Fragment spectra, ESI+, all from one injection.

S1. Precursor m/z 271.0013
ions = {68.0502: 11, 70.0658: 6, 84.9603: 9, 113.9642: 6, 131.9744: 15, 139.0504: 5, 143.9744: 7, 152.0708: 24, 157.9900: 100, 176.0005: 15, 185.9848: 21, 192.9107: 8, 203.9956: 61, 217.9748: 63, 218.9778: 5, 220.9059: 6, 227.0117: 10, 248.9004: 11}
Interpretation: Likely iron adduct ion: FeC5H14N3O4Cl+. Eluted at 0.4 min.

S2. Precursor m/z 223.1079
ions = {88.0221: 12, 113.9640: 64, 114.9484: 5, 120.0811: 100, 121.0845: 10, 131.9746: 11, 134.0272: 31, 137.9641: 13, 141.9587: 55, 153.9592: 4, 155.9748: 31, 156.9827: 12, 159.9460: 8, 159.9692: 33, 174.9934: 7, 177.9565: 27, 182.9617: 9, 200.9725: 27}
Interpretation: Likely Glycyl-phenylalanine, NCC(=O)NC(Cc1ccccc1)C(=O)O or a close isomer (C11H14N2O3, [M+H]+). Some main peaks are unassigned, so the spectrum may be mixed. Eluted at 0.7 min.

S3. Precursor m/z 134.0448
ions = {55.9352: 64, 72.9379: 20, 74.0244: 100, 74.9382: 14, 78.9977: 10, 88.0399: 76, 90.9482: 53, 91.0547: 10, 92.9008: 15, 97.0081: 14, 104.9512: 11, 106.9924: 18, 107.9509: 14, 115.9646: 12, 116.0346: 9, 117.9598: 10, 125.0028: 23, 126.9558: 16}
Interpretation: Ion formula C4H8NO4+; adduct and structure open. A better scan would help confirm this. Some main peaks are unassigned, so the spectrum may be mixed. Eluted at 1.7 min.

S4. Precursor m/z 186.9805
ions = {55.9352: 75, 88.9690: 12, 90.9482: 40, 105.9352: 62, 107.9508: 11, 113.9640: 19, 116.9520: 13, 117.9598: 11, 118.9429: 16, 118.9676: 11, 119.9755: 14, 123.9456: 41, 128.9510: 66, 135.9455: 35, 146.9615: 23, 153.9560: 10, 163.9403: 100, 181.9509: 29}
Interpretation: Reads as inorganic or metal-containing ion. Eluted at 2.0 min.

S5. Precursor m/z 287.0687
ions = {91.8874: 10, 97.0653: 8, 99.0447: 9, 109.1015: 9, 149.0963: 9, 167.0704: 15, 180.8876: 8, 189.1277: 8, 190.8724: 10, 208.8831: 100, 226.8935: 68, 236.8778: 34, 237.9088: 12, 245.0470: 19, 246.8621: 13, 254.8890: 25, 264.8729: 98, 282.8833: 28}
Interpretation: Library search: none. No formula scored well. Fragments with one fitting formula: 149.0963 C10H13O+, 109.1015 C8H13+, 99.0447 C5H7O2+, 97.0653 C6H9O+. Eluted at 2.6 min.

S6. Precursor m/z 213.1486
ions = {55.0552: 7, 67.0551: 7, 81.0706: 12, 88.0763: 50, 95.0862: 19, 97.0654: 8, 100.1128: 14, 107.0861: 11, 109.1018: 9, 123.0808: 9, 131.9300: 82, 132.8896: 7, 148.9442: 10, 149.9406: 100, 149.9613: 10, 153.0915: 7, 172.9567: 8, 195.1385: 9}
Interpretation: Best ion formula, uncertain: C12H21O3+. Some main peaks are unassigned, so the spectrum may be mixed. Eluted at 4.9 min.

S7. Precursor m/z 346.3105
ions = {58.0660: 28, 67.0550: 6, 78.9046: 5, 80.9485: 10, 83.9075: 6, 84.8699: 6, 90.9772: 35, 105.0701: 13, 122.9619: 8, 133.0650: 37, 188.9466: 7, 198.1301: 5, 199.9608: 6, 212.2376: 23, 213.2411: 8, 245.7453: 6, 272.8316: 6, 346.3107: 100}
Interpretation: Best ion formula, uncertain: C23H40NO+. Eluted at 5.0 min.

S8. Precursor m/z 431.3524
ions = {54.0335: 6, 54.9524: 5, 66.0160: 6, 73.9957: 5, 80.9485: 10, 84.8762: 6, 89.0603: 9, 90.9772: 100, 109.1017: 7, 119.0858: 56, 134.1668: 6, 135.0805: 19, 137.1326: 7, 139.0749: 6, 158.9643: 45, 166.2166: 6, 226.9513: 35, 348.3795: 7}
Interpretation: Ion formula C28H47O3+; adduct and structure open. A better scan would help confirm this. Some main peaks are unassigned, so the spectrum may be mixed. Eluted at 7.0 min.

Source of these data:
Sample origin: Homo sapiens
Acquired on: Q Exactive
Study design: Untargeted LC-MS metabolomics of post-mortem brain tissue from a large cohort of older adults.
Material: brain tissue
Study: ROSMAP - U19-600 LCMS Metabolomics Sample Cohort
